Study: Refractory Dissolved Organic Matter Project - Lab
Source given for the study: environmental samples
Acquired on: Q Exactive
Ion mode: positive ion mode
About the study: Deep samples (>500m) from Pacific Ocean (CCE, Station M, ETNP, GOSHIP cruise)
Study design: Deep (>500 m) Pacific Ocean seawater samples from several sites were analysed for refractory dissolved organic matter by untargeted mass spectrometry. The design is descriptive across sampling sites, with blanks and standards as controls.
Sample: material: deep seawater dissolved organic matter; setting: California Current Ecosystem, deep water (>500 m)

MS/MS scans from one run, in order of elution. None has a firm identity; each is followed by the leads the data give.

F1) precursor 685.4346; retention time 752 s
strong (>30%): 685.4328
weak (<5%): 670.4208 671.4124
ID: The ion is C42H63NaO4P+. Another ion of the same compound would help confirm this.

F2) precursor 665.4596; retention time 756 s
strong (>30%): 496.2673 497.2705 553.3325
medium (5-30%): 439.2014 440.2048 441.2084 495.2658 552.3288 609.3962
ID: Tentative composition C42H64O4P+. The selected precursor is its M+2 isotope peak.

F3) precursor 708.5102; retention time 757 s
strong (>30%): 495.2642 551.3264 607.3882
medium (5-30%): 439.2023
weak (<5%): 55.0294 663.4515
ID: Formula candidates: C44H71NO4P+, score 0.17.

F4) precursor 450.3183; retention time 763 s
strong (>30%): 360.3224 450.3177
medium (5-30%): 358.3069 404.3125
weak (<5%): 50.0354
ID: Formula candidates: C24H45NNaO5+, score 0.23.

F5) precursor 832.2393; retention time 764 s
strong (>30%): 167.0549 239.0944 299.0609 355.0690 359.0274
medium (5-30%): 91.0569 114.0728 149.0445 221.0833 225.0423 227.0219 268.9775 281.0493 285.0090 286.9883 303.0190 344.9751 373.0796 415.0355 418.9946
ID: Likely siloxane background ion. (p = 0.95)

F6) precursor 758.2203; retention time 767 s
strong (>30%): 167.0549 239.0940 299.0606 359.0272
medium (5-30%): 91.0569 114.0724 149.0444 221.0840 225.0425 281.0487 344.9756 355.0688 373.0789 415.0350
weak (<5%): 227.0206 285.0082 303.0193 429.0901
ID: Likely siloxane background ion. (p = 0.95)

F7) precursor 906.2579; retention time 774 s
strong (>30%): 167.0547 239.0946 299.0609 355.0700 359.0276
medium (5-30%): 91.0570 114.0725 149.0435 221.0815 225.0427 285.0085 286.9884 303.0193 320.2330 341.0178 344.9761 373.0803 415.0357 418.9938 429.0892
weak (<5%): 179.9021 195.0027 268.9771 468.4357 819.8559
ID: Likely siloxane background ion. (p = 0.95)

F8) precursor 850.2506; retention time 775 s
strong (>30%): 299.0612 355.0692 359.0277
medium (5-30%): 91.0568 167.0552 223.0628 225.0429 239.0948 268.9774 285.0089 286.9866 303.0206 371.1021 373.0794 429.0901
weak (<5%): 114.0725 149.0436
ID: Likely siloxane background ion. (p = 0.95)

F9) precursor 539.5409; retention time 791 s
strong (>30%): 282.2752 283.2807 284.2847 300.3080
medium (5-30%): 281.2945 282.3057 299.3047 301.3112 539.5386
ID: Tentative composition C34H69N2O2+. The selected precursor is its M+2 isotope peak.

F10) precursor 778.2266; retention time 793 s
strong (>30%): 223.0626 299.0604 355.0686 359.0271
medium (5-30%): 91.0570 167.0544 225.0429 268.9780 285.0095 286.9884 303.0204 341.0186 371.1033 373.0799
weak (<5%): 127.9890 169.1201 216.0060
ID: Likely siloxane background ion. (p = 0.95)

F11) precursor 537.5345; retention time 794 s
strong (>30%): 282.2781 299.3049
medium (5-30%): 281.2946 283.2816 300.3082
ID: Tentatively N-[2-(hexadecanoylamino)ethyl]hexadecanamide, CCCCCCCCCCCCCCCC(=O)NCCNC(=O)CCCCCCCCCCCCCCC or a related isomer (C34H68N2O2, [M+H]+). Class: Fatty Acyls. (p = 0.68).
Peak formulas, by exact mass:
- 299.3049 C18H39N2O+
- 282.2781 C18H36NO+
- 281.2946 C18H37N2+
Ranked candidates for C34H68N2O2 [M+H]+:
- N-[2-(hexadecanoylamino)ethyl]hexadecanamide, CCCCCCCCCCCCCCCC(=O)NCCNC(=O)CCCCCCCCCCCCCCC (68%)
- other (32%)

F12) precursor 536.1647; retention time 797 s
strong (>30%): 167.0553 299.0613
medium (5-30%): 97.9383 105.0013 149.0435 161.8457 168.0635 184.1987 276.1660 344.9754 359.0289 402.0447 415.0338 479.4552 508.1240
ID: Likely siloxane background ion. (p = 0.95)

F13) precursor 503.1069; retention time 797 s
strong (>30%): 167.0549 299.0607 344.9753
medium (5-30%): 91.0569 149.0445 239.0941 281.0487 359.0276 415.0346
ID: Likely siloxane background ion. (p = 0.95)

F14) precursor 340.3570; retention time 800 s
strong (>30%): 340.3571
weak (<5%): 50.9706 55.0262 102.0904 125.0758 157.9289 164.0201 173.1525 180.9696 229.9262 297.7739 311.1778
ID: Tentative composition C22H46NO+. This scan alone may not settle the call.

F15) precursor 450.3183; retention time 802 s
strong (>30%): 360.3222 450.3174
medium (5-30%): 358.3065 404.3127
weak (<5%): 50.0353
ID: Formula candidates: C24H45NNaO5+, score 0.20.

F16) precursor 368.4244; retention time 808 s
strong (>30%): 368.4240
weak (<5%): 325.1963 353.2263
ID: The ion is C25H54N+. This scan alone may not settle the call.

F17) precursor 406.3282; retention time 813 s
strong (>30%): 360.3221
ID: Ion C23H45NNaO3+, likely [M+Na]+ of C23H45NO3; structure open. (p = 0.74).
Peak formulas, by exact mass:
- 360.3221 C22H43NNaO+ (CH2O2 lost)
Ranked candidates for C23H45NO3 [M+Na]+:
- Serinolamide A, CCCCCCCCCCCCCC=CCCC(=O)N(C)C(CO)COC (20%)
- other (80%)

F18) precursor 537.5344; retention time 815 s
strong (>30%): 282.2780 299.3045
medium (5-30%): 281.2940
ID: [M+H]+ of C34H68N2O2; probably N-[2-(hexadecanoylamino)ethyl]hexadecanamide, CCCCCCCCCCCCCCCC(=O)NCCNC(=O)CCCCCCCCCCCCCCC or a near isomer. Class: Fatty Acyls. (p = 0.73).
Peak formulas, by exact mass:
- 299.3045 C18H39N2O+
- 282.2780 C18H36NO+
- 281.2940 C18H37N2+
Ranked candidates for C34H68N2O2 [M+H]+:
- N-[2-(hexadecanoylamino)ethyl]hexadecanamide, CCCCCCCCCCCCCCCC(=O)NCCNC(=O)CCCCCCCCCCCCCCC (73%)
- 2-hexyl-N-[2-(2-hexyldecanoylamino)ethyl]decanamide, CCCCCCCCC(CCCCCC)C(=O)NCCNC(=O)C(CCCCCC)CCCCCCCC (4%)
- other (23%)

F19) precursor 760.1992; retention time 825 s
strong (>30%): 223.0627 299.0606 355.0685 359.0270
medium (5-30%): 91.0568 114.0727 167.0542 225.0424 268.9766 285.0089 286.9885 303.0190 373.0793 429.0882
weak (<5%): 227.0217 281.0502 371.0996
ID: Likely siloxane background ion. (p = 0.95)
